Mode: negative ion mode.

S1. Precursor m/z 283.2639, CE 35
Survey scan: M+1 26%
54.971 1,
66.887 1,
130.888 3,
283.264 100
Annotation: The ion is C18H35O2-. RT 11.4 min.

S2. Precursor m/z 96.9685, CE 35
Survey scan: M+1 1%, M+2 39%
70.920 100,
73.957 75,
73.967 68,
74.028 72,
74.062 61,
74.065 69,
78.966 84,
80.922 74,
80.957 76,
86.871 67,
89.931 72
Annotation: Reads as inorganic or metal-containing ion. Estimated probability 0.65. RT 11.4 min.

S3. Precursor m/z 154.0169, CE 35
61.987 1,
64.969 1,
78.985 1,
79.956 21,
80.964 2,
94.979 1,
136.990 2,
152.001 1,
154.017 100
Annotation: Reads as inorganic or metal-containing ion. Estimated probability 0.80. RT 11.4 min.

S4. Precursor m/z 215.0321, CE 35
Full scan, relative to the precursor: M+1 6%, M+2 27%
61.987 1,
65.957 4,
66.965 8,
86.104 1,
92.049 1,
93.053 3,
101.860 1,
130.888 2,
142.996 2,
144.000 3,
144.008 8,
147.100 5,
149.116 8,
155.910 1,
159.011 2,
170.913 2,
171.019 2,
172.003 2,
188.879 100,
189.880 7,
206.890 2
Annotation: Ion formula probably C5H12O7P-. This ion alone may not settle the call. RT 11.4 min.

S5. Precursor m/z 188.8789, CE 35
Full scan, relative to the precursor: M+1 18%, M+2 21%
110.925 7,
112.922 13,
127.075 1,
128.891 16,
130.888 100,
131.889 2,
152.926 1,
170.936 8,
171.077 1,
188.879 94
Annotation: Reads as inorganic or metal-containing ion. Estimated probability 0.80. RT 11.4 min.

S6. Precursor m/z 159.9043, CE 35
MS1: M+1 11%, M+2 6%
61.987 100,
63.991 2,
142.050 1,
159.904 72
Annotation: Reads as inorganic or metal-containing ion. This scan alone may not settle the call. Estimated probability 0.78. RT 11.5 min.

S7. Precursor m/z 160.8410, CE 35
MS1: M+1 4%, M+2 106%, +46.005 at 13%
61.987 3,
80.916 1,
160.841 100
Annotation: Reads as inorganic or metal-containing ion. Estimated probability 0.80. RT 11.5 min.

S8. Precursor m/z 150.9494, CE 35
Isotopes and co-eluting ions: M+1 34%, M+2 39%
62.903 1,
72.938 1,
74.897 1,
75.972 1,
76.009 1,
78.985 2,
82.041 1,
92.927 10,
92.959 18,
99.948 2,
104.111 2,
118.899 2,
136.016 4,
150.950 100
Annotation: Reads as inorganic or metal-containing ion. Estimated probability 0.80. RT 11.6 min.

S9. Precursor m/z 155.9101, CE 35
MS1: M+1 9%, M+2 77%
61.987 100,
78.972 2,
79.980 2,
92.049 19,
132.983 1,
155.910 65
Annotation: Reads as inorganic or metal-containing ion. Estimated probability 0.80. RT 11.6 min.

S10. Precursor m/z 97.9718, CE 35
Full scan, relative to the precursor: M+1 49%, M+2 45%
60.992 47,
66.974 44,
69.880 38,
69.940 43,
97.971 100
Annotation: Reads as inorganic or metal-containing ion. Estimated probability 0.65. RT 11.6 min.

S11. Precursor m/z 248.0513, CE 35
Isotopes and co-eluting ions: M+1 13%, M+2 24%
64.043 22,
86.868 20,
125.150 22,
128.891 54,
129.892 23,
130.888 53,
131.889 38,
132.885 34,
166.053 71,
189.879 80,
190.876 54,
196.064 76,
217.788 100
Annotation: Reads as inorganic or metal-containing ion. Estimated probability 0.80. RT 11.6 min.

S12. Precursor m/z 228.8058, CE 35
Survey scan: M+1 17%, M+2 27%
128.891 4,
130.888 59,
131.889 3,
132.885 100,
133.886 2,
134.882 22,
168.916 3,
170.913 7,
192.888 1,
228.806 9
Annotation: Reads as inorganic or metal-containing ion. Estimated probability 0.80. RT 11.6 min.

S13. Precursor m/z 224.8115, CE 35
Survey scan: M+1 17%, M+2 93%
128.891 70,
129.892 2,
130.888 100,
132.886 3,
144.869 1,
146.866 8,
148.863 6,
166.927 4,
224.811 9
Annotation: Reads as inorganic or metal-containing ion. Estimated probability 0.80. RT 11.6 min.

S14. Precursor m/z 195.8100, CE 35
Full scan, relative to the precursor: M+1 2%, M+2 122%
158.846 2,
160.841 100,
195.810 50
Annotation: Reads as inorganic or metal-containing ion. Estimated probability 0.80. RT 11.6 min.

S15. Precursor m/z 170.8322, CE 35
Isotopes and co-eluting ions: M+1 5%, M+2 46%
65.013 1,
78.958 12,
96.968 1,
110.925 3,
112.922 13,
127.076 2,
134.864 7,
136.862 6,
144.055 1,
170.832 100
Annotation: Reads as inorganic or metal-containing ion. Estimated probability 0.80. RT 11.6 min.

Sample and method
MS platform: Q Exactive
Setting: Puget Sound seawater, 8 m depth, summer
Material: marine particulate matter on filter
Treatment: 13C7,15N-labelled homarine
Dose: 90 nM
Time: 48 hours
Method: HILIC negative mode DDA
Latitude and longitude as deposited: 48.15 N, 123.01 W
Title: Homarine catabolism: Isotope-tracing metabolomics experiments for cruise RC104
